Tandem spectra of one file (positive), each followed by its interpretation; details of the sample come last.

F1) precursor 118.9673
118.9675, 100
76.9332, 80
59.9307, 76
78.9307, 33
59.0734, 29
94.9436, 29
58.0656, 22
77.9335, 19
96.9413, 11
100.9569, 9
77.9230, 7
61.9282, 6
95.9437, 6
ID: Likely inorganic or metal-containing ion. (p = 0.80). tR 6.0 min.

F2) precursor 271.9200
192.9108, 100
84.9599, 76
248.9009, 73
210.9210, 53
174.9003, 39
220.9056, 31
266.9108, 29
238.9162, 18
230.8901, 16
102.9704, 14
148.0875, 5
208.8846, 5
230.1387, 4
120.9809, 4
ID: Likely inorganic or metal-containing ion. (p = 0.80). tR 6.3 min.

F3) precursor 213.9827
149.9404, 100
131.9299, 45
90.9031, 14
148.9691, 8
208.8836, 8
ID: Likely inorganic or metal-containing ion. (p = 0.80). tR 6.2 min.

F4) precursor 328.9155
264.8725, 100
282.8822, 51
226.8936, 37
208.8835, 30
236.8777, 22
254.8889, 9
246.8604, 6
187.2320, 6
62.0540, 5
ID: Likely inorganic or metal-containing ion. (p = 0.80). tR 10.2 min.

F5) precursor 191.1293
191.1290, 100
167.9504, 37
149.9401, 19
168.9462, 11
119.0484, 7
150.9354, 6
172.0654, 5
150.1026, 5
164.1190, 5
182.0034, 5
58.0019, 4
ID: Mass differences fit HCN to 164.1190. tR 10.3 min.

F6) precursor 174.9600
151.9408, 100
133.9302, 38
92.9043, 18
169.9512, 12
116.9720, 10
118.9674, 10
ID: Likely inorganic or metal-containing ion. (p = 0.80). tR 6.0 min.

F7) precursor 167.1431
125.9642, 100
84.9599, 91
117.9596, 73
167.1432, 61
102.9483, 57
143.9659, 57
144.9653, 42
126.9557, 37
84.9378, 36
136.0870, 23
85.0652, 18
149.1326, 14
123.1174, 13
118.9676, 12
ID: Likely inorganic or metal-containing ion. (p = 0.80). tR 10.3 min.

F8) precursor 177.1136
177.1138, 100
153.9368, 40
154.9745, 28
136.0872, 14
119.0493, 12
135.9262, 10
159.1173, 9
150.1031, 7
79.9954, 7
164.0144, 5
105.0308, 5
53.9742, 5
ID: Best ion formula, uncertain: C9H13N4+. The call may need more than this one scan. tR 10.3 min.

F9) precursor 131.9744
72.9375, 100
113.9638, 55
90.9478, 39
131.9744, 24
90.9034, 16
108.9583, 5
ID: Likely inorganic or metal-containing ion. (p = 0.80). tR 9.7 min.

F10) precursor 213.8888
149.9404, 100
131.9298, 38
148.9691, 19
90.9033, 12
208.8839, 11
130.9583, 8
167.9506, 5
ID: Likely inorganic or metal-containing ion. (p = 0.80). tR 6.1 min.

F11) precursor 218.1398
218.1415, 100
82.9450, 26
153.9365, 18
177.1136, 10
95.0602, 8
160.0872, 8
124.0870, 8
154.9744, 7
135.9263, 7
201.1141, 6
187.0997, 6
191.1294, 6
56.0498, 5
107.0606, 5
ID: Mass differences fit NH3 to 201.1141, HCN to 191.1294. tR 5.9 min.

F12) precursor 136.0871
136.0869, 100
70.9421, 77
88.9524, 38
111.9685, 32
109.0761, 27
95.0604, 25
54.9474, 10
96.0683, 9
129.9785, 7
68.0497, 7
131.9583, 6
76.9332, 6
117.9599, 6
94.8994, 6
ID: Best ion formula, uncertain: C7H10N3+. The call may need more than this one scan. tR 6.4 min.

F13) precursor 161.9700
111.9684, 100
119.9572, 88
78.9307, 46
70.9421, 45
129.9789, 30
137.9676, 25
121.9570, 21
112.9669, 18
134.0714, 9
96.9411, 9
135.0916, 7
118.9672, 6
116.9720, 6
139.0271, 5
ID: Likely inorganic or metal-containing ion. (p = 0.80). tR 6.0 min.

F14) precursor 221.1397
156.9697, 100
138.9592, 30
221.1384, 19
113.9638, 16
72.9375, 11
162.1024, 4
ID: Likely inorganic or metal-containing ion. (p = 0.80). tR 5.9 min.

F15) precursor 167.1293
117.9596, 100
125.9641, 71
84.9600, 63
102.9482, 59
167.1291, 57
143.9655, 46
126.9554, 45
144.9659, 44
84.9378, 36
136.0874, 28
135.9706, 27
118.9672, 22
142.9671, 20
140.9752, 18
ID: Best ion formula, uncertain: C8H15N4+. The call may need more than this one scan. Much of the strong signal is not assigned to this ion. tR 6.2 min.

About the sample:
Instrument: Q Exactive
Study design: Male C57BL/6N mice were immunized with heat-killed Mycobacterium vaccae or vehicle, then exposed to normal light:dark cycles or chronic disruption of rhythms, followed by acute social defeat or home cage control. Plasma metabolome was profiled by LC-MS/MS on day 64.
Method: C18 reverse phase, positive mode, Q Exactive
Run type: blank
Dataset: ONR Primary - plasma
